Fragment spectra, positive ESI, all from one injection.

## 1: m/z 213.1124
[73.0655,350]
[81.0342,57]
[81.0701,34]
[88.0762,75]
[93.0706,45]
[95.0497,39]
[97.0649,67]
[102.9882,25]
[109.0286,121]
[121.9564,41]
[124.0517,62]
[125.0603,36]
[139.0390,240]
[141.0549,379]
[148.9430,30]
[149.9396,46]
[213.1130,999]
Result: Likely formula C11H16O4 ([M+H]+, ion C11H17O4+). RT = 329 s.
Annotated peaks: m/z 73.0655 C4H9O+; m/z 81.0342 C5H5O+; m/z 81.0701 C6H9+; m/z 93.0706 C7H9+; m/z 95.0497 C6H7O+; m/z 97.0649 C6H9O+; m/z 109.0286 C6H5O2+; m/z 124.0517 C7H8O2+•; m/z 125.0603 C7H9O2+; m/z 139.0390 C7H7O3+; m/z 141.0549 C7H9O3+; m/z 213.1130 precursor

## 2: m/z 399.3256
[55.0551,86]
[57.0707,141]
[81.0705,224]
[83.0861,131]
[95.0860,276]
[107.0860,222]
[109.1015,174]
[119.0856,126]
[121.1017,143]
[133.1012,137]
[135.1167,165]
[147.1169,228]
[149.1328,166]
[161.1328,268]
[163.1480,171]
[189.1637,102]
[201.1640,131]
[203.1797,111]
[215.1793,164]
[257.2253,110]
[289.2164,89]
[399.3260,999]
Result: Likely formula C27H46O4 ([M+H-2H2O]+, ion C27H43O2+). Class: Steroids and steroid derivatives. RT = 334 s.
Ranked candidates: 3beta,7beta-Dihydroxy-5beta-cholestan-26-oic acid, CC(CCCC(C)C1CCC2C3C(O)CC4CC(O)CCC4(C)C3CCC12C)C(=O)O as [M+H-2H2O]+: 0.20; 3-hydroxy-5-cholestenoic acid, CC(CCCC(C)C1CCC2C3CC=C4CC(O)CCC4(C)C3CCC12C)C(=O)O as [M+H-H2O]+: 0.20; something else: 0.60
Annotated peaks: m/z 55.0551 C4H7+; m/z 57.0707 C4H9+; m/z 81.0705 C6H9+; m/z 83.0861 C6H11+; m/z 95.0860 C7H11+; m/z 107.0860 C8H11+; m/z 109.1015 C8H13+; m/z 119.0856 C9H11+; m/z 121.1017 C9H13+; m/z 133.1012 C10H13+; m/z 135.1167 C10H15+; m/z 147.1169 C11H15+; m/z 149.1328 C11H17+; m/z 161.1328 C12H17+; m/z 163.1480 C12H19+; m/z 189.1637 C14H21+; m/z 201.1640 C15H21+; m/z 203.1797 C15H23+; m/z 215.1793 C16H23+; m/z 289.2164 C19H29O2+; m/z 399.3260 precursor

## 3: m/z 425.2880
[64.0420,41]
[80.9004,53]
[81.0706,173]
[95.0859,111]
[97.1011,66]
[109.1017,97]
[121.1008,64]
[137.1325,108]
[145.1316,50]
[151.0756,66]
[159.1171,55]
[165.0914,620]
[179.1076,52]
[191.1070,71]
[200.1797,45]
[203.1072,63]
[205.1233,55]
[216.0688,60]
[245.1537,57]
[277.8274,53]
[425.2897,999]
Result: Low-mass fragments fit 159.1171 C12H15+, 137.1325 C10H17+, 121.1008 C9H13+, 109.1017 C8H13+, 97.1011 C7H13+, 95.0859 C7H11+, 81.0706 C6H9+. Candidate ion formulas, none certain: C24H41O6+ (score 0.16, explains 72%). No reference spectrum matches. RT = 329 s

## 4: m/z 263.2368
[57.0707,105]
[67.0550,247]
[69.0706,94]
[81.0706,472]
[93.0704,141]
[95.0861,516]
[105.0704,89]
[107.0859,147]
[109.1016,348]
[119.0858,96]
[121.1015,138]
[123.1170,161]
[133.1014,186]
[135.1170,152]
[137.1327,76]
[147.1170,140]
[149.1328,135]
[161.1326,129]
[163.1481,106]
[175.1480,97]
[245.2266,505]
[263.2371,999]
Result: Composition C18H31O+; not identified further. Class: Fatty Acyls. RT = 331 s.
Annotated peaks: m/z 57.0707 C4H9+; m/z 67.0550 C5H7+; m/z 69.0706 C5H9+; m/z 81.0706 C6H9+; m/z 93.0704 C7H9+; m/z 95.0861 C7H11+; m/z 105.0704 C8H9+; m/z 107.0859 C8H11+; m/z 109.1016 C8H13+; m/z 119.0858 C9H11+; m/z 121.1015 C9H13+; m/z 123.1170 C9H15+; m/z 133.1014 C10H13+; m/z 135.1170 C10H15+; m/z 137.1327 C10H17+; m/z 147.1170 C11H15+; m/z 149.1328 C11H17+; m/z 161.1326 C12H17+; m/z 163.1481 C12H19+; m/z 175.1480 C13H19+; m/z 245.2266 C18H29+; m/z 263.2371 precursor

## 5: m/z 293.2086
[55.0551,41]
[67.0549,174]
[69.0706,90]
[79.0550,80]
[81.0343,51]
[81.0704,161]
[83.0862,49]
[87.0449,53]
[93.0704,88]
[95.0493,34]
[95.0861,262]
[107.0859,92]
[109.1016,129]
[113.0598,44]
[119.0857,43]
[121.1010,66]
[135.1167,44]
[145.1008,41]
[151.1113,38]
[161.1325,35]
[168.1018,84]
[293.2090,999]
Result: Low-mass fragments fit 113.0598 C6H9O2+, 109.1016 C8H13+, 95.0861 C7H11+, 93.0704 C7H9+, 83.0862 C6H11+, 81.0704 C6H9+, 81.0343 C5H5O+, 79.0550 C6H7+, 69.0706 C5H9+, 67.0549 C5H7+. Formula: undetermined. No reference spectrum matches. RT = 334 s

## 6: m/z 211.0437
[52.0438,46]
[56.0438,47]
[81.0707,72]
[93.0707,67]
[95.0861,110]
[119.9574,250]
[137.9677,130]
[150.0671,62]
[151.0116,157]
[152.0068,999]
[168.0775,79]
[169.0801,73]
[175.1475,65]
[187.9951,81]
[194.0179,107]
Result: Precursor loses NH3 to 194.0179. Low-mass fragments fit 93.0707 C7H9+, 81.0707 C6H9+. Candidate ion formulas, none certain: C6H16BrN2O+ (score 0.22, explains 55%). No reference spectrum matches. RT = 335 s

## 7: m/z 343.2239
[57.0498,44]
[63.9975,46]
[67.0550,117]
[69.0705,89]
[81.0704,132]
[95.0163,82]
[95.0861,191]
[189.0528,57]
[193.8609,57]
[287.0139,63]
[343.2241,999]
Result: Tentative composition C20H32NaO3+. RT = 328 s.
Annotated peaks: m/z 67.0550 C5H7+; m/z 69.0705 C5H9+; m/z 81.0704 C6H9+; m/z 95.0861 C7H11+; m/z 189.0528 C9H10NaO3+; m/z 343.2241 precursor

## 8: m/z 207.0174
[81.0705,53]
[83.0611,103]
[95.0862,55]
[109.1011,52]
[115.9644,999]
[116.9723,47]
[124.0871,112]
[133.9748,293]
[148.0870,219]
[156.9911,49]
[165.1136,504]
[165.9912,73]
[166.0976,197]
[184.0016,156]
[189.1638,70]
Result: Low-mass fragments fit 83.0611 C4H7N2+. Formula: undetermined. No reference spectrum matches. RT = 327 s

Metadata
Organism or sample type: Homo sapiens
Instrument: Q Exactive
Extract: methanol-water (1:1)
Material: feces
Treatment: anti-inflammatory diet
Time: visit T3
Clinical group: rheumatoid arthritis
Method: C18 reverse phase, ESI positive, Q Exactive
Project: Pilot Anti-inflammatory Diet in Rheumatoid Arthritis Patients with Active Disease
Keywords: rheumatoid arthritis, diet
MassIVE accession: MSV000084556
